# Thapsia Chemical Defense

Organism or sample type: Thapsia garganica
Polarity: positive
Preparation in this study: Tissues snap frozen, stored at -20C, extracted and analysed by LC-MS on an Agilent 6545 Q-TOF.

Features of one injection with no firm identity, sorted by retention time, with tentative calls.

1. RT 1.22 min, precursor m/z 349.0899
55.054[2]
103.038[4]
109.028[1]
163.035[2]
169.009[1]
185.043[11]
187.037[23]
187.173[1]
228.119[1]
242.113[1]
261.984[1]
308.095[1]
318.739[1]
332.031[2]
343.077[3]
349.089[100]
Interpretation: Likely formula C15H18O8 ([M+Na]+, ion C15H18NaO8+).
Ranked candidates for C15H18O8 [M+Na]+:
  O=C(O)C=Cc1ccccc1OC1OC(CO)C(O)C(O)C1O: 29%
  other: 71%
Assigned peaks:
  55.054 C4H7+
  103.038 C4H7O3+
  109.028 C6H5O2+
  187.037 C9H8NaO3+
  349.089 C15H18NaO8+ (precursor)

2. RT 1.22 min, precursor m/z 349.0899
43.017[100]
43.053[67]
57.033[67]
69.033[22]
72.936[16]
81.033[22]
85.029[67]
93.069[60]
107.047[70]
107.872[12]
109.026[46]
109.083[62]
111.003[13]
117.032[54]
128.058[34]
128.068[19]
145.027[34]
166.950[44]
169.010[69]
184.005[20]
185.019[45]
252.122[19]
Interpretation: Likely formula C15H18O8 ([M+Na]+, ion C15H18NaO8+). This scan alone may not settle the call.
Ranked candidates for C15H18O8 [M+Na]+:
  O=C(O)C=Cc1ccccc1OC1OC(CO)C(O)C(O)C1O: 11%
  Coumaroyl Hexoside, O=C(C=Cc1ccc(O)cc1)OC1OC(CO)C(O)C(O)C1O: 3%
  other: 86%
Assigned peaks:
  43.017 C2H3O+
  43.053 C3H7+
  57.033 C3H5O+
  69.033 C4H5O+
  81.033 C5H5O+
  85.029 C4H5O2+
  93.069 C7H9+
  107.047 C5H8NaO+
  109.026 C4H6NaO2+
  117.032 C6H6NaO+
  145.027 C7H6NaO2+
  169.010 C5H6NaO5+

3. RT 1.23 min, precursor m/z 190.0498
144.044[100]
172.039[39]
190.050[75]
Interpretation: Likely Kynurenic acid, O=C(O)c1cc(=O)c2ccccc2[nH]1 (C10H7NO3, [M+H]+).
Ranked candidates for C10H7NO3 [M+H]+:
  Kynurenic acid, O=C(O)c1cc(=O)c2ccccc2[nH]1: 78%
  8-hydroxy-2-quinolinecarboxylic acid, O=C(O)c1ccc2cccc(O)c2n1: 4%
  other: 18%
Assigned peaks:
  144.044 C9H6NO+
  172.039 C10H6NO2+
  190.050 C10H8NO3+ (precursor)

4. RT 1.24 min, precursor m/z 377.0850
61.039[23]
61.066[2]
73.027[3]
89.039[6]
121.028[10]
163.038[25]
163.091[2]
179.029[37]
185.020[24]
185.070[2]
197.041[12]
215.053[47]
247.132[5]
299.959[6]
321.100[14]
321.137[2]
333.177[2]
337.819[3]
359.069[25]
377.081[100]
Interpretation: [M+Na]+ of C16H18O9; a weak lead is Chlorogenic Acid, O=C(C=Cc1ccc(O)c(O)c1)OC1CC(O)(C(=O)O)CC(O)C1O or something close to it. This scan alone may not settle the call.
Ranked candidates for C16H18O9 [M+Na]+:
  Chlorogenic Acid, O=C(C=Cc1ccc(O)c(O)c1)OC1CC(O)(C(=O)O)CC(O)C1O: 22%
  O=C(C=Cc1ccc(O)c(O)c1)OC1CC(O)CC(O)(C(=O)O)C1O: 6%
  O=C(C=Cc1ccc(O)c(O)c1)OC1CC(O)C(C(=O)O)C(O)C1O: 5%
  O=C(C=Cc1ccc(O)c(O)c1)OC1CC(O)C(O)C(C(=O)O)C1O: 3%
  CC1OC(O)(C(=O)O)CC(OC(=O)C=Cc2ccc(O)c(O)c2)C1O: 3%
  other: 61%
Assigned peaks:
  89.039 C7H5+
  121.028 C7H5O2+
  163.038 C9H7O3+
  185.020 C9H6NaO3+
  197.041 C7H10NaO5+
  215.053 C7H12NaO6+
  377.081 C16H18NaO9+ (precursor)

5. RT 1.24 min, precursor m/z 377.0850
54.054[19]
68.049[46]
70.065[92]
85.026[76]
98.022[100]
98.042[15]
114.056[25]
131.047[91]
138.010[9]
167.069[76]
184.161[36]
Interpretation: By mass alone: 70.065 C4H8N+, 68.049 C4H6N+.

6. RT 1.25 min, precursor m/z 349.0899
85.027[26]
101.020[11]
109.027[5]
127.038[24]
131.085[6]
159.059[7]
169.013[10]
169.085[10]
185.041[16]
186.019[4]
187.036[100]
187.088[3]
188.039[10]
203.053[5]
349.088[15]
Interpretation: Ion formula probably C15H18NaO8+.
Assigned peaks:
  85.027 C2H6NaO2+
  101.020 C2H6NaO3+
  109.027 C6H5O2+
  127.038 C6H7O3+
  131.085 C10H11+
  169.013 C7H5O5+
  169.085 C9H13O3+
  185.041 C6H10NaO5+
  187.036 C9H8NaO3+
  203.053 C6H12NaO6+
  349.088 C15H18NaO8+ (precursor)

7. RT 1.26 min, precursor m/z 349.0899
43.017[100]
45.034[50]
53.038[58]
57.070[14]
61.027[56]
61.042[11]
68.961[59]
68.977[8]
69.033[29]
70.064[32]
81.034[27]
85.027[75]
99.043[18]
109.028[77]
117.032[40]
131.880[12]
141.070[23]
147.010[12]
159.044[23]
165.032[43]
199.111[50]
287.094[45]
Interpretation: By mass alone: 141.070 C11H9+, 81.034 C5H5O+, 61.027 C2H5O2+, 57.070 C4H9+, 45.034 C2H5O+, 43.017 C2H3O+.

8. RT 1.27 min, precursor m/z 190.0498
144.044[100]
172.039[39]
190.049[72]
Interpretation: Likely Kynurenic acid, O=C(O)c1cc(=O)c2ccccc2[nH]1 (C10H7NO3, [M+H]+).
Ranked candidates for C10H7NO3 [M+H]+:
  Kynurenic acid, O=C(O)c1cc(=O)c2ccccc2[nH]1: 78%
  8-hydroxy-2-quinolinecarboxylic acid, O=C(O)c1ccc2cccc(O)c2n1: 4%
  other: 18%
Assigned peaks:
  144.044 C9H6NO+
  172.039 C10H6NO2+
  190.049 C10H8NO3+ (precursor)

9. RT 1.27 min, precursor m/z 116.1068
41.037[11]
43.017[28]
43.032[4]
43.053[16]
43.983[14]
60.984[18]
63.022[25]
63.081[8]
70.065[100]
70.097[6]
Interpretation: Composition C6H14NO+; not identified further. This scan alone may not settle the call.
Assigned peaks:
  43.017 C2H3O+
  70.065 C4H8N+

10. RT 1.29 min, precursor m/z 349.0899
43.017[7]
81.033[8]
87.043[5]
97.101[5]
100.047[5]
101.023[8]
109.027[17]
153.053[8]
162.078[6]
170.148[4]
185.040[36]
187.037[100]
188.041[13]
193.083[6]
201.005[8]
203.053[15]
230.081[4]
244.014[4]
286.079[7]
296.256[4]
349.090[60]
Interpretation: Likely formula C15H18O8 ([M+Na]+, ion C15H18NaO8+).
Assigned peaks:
  43.017 C2H3O+
  81.033 C5H5O+
  87.043 C4H7O2+
  97.101 C7H13+
  101.023 C4H5O3+
  153.053 C8H9O3+
  185.040 C6H10NaO5+
  187.037 C9H8NaO3+
  193.083 C9H14NaO3+
  349.090 C15H18NaO8+ (precursor)

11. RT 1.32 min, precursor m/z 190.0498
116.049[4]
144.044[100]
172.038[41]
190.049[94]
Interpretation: Likely Kynurenic acid, O=C(O)c1cc(=O)c2ccccc2[nH]1 (C10H7NO3, [M+H]+).
Ranked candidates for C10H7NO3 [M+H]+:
  Kynurenic acid, O=C(O)c1cc(=O)c2ccccc2[nH]1: 78%
  8-hydroxy-2-quinolinecarboxylic acid, O=C(O)c1ccc2cccc(O)c2n1: 4%
  other: 18%
Assigned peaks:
  144.044 C9H6NO+
  172.038 C10H6NO2+
  190.049 C10H8NO3+ (precursor)

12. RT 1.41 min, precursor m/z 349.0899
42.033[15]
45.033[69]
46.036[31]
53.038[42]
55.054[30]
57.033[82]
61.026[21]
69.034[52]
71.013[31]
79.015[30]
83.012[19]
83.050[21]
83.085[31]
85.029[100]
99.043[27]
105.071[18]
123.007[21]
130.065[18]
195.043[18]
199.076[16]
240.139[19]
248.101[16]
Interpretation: Likely formula C15H18O8 ([M+Na]+, ion C15H18NaO8+). This scan alone may not settle the call.
Ranked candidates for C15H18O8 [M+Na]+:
  O=C(O)C=Cc1ccccc1OC1OC(CO)C(O)C(O)C1O: 9%
  O=C(C=C(O)c1ccccc1)OC1OC(CO)C(O)C(O)C1O: 4%
  O=C(O)C=Cc1ccc(OC2OC(CO)C(O)C(O)C2O)cc1: 3%
  other: 84%
Assigned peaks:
  45.033 C2H5O+
  53.038 C4H5+
  55.054 C4H7+
  57.033 C3H5O+
  69.034 C4H5O+
  71.013 C3H3O2+
  79.015 C3H4NaO+
  83.012 C4H3O2+
  83.050 C5H7O+
  83.085 C6H11+
  85.029 C4H5O2+
  99.043 C5H7O2+
  195.043 C13H7O2+
  199.076 C13H11O2+
  248.101 C12H17NaO4+•

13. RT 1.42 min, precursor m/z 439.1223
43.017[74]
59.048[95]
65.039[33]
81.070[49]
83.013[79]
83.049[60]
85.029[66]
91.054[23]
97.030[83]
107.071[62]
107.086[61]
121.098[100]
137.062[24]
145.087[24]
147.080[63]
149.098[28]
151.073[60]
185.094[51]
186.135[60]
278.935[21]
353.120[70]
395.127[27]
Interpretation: Ion formula probably C18H24NaO11+. This scan alone may not settle the call.
Assigned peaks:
  43.017 C2H3O+
  59.048 C3H7O+
  65.039 C5H5+
  81.070 C6H9+
  83.013 C4H3O2+
  83.049 C5H7O+
  85.029 C4H5O2+
  91.054 C7H7+
  107.071 C4H11O3+
  107.086 C8H11+
  147.080 C10H11O+
  151.073 C7H12NaO2+
  185.094 C11H14NaO+
  353.120 C15H22NaO8+

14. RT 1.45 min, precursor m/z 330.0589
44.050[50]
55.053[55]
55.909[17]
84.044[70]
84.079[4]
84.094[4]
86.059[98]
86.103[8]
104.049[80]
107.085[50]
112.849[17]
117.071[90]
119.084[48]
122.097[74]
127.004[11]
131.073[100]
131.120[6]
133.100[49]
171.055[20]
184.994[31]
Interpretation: Likely formula C14H13NO7 ([M+Na]+, ion C14H13NNaO7+). Another ion of the same compound would help confirm this.
Assigned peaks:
  44.050 C2H6N+
  55.053 C4H7+
  84.044 C4H6NO+
  86.059 C4H8NO+
  104.049 C7H6N+
  107.085 C8H11+
  117.071 C9H9+
  131.073 C9H9N+•

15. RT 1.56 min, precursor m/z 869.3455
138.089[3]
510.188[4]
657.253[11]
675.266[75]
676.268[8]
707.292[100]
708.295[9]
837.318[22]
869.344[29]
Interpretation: Likely formula C42H52N4O16 ([M+H]+, ion C42H53N4O16+). Likely class: Tetrapyrroles and derivatives.
Assigned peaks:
  707.292 C36H43N4O11+
  837.318 C41H49N4O15+
  869.344 C42H53N4O16+ (precursor)

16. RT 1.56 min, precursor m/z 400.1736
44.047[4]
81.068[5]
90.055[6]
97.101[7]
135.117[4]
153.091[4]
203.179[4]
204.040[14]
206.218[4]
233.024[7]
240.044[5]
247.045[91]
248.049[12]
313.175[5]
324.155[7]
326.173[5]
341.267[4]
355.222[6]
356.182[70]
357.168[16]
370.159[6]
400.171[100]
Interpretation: Neutral losses: HNCO to 357.168, CO2 to 356.182. By mass alone: 97.101 C7H13+, 90.055 C3H8NO2+. Formula candidates: C15H31NO9P+ (score 0.33, explains 70%).

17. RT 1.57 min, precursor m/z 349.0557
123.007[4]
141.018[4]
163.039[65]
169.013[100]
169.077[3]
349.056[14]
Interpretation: Likely formula C16H12O9 ([M+H]+, ion C16H13O9+).
Assigned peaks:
  163.039 C9H7O3+
  169.013 C7H5O5+
  349.056 C16H13O9+ (precursor)

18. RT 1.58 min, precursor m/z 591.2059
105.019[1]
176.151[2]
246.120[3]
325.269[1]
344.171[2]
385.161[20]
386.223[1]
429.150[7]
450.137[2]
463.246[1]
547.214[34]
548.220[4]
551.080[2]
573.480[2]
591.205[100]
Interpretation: Ion formula probably C27H36NaO13+. Another ion of the same compound would help confirm this.
Assigned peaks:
  105.019 C3H5O4+
  385.161 C20H26NaO6+
  429.150 C21H26NaO8+
  547.214 C26H36NaO11+
  591.205 C27H36NaO13+ (precursor)

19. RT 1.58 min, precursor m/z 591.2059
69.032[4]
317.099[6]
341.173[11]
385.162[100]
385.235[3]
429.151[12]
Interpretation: Ion formula probably C27H36NaO13+. Another ion of the same compound would help confirm this.
Assigned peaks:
  429.151 C21H26NaO8+

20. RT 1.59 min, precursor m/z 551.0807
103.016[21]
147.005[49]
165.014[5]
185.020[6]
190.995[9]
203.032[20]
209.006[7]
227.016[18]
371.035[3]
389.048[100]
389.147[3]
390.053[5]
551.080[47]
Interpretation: [M+Na]+ of C25H20O13; a weak lead is O=C(C=Cc1ccc(O)c(O)c1)OC1C=C(C(=O)O)OC(C(=O)O)C1OC(=O)C=Cc1ccc(O)c(O)c1 or something close to it.
Ranked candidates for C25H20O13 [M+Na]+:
  O=C(C=Cc1ccc(O)c(O)c1)OC1C=C(C(=O)O)OC(C(=O)O)C1OC(=O)C=Cc1ccc(O)c(O)c1: 33%
  other: 67%
Assigned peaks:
  103.016 C5H4NaO+
  147.005 C6H4NaO3+
  185.020 C9H6NaO3+
  190.995 C7H4NaO5+
  203.032 C9H8NaO4+
  209.006 C7H6NaO6+
  227.016 C7H8NaO7+
  551.080 C25H20NaO13+ (precursor)

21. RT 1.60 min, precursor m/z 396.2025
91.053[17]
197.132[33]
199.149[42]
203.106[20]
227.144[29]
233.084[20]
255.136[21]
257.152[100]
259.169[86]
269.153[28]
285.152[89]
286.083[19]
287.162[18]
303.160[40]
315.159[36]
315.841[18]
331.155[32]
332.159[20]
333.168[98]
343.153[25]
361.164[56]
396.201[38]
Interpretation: Ion formula probably C20H30NO7+.
Assigned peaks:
  91.053 C7H7+
  197.132 C15H17+
  199.149 C15H19+
  203.106 C13H15O2+
  255.136 C17H19O2+
  257.152 C17H21O2+
  259.169 C17H23O2+
  269.153 C18H21O2+
  287.162 C18H23O3+
  303.160 C18H23O4+
  315.159 C19H23O4+
  331.155 C19H23O5+
  332.159 C19H24O5+•
  333.168 C19H25O5+
  343.153 C20H23O5+
  361.164 C20H25O6+
  396.201 C20H30NO7+ (precursor)

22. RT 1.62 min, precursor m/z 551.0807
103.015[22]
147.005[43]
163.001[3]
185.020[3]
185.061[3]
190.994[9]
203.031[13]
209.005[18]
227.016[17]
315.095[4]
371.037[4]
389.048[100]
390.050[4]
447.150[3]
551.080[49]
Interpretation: [M+Na]+ of C25H20O13; a weak lead is O=C(C=Cc1ccc(O)c(O)c1)OC1C=C(C(=O)O)OC(C(=O)O)C1OC(=O)C=Cc1ccc(O)c(O)c1 or something close to it.
Ranked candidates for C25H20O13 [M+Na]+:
  O=C(C=Cc1ccc(O)c(O)c1)OC1C=C(C(=O)O)OC(C(=O)O)C1OC(=O)C=Cc1ccc(O)c(O)c1: 33%
  other: 67%
Assigned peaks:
  103.015 C5H4NaO+
  147.005 C6H4NaO3+
  190.994 C7H4NaO5+
  203.031 C9H8NaO4+
  209.005 C7H6NaO6+
  227.016 C7H8NaO7+
  551.080 C25H20NaO13+ (precursor)
